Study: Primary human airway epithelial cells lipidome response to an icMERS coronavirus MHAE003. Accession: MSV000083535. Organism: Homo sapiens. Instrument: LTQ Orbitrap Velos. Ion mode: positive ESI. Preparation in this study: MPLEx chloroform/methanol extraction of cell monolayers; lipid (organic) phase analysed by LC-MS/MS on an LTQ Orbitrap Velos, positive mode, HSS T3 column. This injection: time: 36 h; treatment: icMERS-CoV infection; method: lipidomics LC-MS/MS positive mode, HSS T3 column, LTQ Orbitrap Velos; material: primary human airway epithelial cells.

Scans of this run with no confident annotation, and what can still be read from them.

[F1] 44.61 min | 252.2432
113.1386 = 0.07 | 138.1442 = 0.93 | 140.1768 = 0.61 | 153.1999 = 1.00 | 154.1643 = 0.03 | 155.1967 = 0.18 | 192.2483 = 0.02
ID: Composition C15H30N3+; not identified further. This scan alone may not settle the call. Some main peaks are unassigned, so the spectrum may be mixed.

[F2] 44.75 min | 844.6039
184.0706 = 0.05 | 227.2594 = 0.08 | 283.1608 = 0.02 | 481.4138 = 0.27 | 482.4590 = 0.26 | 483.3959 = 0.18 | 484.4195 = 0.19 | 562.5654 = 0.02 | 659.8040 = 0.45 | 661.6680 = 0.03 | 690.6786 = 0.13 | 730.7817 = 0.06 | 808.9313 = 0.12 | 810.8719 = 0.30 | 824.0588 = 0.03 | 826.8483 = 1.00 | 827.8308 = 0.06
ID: Best ion formula, uncertain: C46H87NO10P+. This scan alone may not settle the call. Some main peaks are unassigned, so the spectrum may be mixed.

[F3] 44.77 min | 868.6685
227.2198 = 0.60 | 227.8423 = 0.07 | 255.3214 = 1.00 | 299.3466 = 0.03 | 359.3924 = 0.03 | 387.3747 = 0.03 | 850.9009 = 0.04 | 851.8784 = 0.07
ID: Best ion formula, uncertain: C46H94NO13+. This scan alone may not settle the call. Some main peaks are unassigned, so the spectrum may be mixed.

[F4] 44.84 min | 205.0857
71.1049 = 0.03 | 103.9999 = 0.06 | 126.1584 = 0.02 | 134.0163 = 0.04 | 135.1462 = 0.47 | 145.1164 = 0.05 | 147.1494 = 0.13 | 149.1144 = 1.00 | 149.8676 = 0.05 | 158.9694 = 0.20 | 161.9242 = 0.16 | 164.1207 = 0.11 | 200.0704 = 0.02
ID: Best ion formula, uncertain: C12H13O3+. This scan alone may not settle the call. Some main peaks are unassigned, so the spectrum may be mixed.

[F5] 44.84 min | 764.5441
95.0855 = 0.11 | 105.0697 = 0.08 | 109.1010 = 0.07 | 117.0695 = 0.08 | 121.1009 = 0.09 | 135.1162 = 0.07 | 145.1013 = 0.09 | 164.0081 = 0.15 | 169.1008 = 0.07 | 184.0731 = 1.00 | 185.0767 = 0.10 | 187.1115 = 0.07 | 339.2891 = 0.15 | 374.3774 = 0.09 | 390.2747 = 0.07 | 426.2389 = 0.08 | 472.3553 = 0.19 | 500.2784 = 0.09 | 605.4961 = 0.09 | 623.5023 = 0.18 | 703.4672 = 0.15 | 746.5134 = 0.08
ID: Low-mass fragments fit 145.1013 C11H13+, 121.1009 C9H13+, 117.0695 C9H9+, 105.0697 C8H9+, 95.0855 C7H11+.

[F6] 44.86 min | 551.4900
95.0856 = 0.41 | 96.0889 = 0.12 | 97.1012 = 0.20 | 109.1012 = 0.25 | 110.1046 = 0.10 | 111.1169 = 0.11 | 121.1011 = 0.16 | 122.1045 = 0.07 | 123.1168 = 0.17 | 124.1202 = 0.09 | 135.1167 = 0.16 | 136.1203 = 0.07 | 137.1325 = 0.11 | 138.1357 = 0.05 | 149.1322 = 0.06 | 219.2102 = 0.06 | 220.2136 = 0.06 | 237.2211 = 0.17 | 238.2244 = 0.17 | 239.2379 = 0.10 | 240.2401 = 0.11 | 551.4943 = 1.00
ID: Low-mass fragments fit 135.1167 C10H15+, 123.1168 C9H15+, 109.1012 C8H13+, 97.1012 C7H13+, 95.0856 C7H11+.

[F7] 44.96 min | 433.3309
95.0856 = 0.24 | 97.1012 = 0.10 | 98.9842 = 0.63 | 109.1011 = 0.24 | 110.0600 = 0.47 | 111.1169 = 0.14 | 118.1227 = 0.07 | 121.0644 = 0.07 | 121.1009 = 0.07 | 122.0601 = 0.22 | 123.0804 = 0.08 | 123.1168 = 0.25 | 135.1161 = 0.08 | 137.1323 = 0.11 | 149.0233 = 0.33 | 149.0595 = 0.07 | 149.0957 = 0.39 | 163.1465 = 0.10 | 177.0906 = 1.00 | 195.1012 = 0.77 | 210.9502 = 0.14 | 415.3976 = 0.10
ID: Best ion formula, uncertain: C27H45O4+. This scan alone may not settle the call.

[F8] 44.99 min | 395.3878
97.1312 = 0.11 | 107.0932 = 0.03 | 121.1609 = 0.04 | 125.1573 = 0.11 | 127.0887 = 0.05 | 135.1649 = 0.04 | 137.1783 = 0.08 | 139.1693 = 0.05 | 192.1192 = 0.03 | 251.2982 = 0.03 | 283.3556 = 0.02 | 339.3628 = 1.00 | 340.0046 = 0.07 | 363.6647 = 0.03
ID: Ion C26H51O2+, likely [M+H]+ of C26H50O2; structure open. This scan alone may not settle the call.

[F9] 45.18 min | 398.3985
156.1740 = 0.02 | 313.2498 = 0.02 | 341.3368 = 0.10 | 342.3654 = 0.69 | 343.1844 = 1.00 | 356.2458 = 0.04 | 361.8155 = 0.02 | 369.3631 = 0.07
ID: Best ion formula, uncertain: C25H52NO2+. Some main peaks are unassigned, so the spectrum may be mixed.

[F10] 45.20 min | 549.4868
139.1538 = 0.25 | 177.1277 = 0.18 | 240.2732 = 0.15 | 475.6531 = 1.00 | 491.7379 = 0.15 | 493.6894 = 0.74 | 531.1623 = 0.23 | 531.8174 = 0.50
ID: Composition C35H65O4+; not identified further. This scan alone may not settle the call.

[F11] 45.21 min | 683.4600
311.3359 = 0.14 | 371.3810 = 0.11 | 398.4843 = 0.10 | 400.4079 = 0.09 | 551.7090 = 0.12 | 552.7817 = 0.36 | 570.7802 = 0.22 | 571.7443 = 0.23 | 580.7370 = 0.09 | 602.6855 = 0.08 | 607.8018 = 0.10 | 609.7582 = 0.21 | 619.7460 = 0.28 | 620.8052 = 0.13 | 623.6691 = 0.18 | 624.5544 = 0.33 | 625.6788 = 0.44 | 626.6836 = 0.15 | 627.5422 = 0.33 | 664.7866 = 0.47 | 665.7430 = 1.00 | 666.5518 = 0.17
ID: Composition C40H63N2O7+; not identified further. Another ion of the same compound would help confirm this. Some main peaks are unassigned, so the spectrum may be mixed.

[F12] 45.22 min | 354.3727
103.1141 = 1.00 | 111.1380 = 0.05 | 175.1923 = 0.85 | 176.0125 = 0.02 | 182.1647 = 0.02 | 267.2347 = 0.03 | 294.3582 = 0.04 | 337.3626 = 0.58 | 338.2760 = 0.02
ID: Composition C23H48NO+; not identified further. This scan alone may not settle the call. Some main peaks are unassigned, so the spectrum may be mixed.

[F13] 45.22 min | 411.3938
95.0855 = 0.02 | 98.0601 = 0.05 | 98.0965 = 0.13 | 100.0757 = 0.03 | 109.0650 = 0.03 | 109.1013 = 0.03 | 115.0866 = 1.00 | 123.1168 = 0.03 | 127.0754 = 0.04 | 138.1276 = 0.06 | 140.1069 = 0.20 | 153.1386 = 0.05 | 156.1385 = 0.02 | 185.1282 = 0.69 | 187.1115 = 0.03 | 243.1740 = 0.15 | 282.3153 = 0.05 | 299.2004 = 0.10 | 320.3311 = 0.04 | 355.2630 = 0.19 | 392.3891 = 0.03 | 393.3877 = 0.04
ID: Low-mass fragments fit 138.1276 C9H16N+, 115.0866 C5H11N2O+, 98.0965 C6H12N+. Ranked ion formulas (unconfirmed): C25H51N2O2+ 0.23.

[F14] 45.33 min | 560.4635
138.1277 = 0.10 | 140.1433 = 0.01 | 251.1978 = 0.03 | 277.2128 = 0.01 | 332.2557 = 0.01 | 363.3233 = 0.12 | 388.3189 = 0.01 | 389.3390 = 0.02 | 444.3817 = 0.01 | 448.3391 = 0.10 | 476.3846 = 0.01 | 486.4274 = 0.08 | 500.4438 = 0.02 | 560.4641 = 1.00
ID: Losses from the precursor: C2H4O2 to 500.4438. Best ion formula, uncertain: C33H63NNaO4+.
Possible structures for C33H63NO4 [M+Na]+ (probability): CCCCCCCCCCCCCCCCCCCCCC(=O)OC1CC(C)(C)N(OC(C)=O)C(C)(C)C1 (in silico) (14%) | none of these (86%)

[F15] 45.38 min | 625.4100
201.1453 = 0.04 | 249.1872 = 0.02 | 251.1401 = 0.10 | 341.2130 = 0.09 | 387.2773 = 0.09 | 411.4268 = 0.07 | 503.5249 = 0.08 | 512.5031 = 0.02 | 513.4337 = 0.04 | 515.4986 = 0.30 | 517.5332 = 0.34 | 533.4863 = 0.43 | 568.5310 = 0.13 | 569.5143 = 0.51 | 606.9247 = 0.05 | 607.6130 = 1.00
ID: Best ion formula, uncertain: C38H57O7+. Another ion of the same compound would help confirm this. Some main peaks are unassigned, so the spectrum may be mixed.
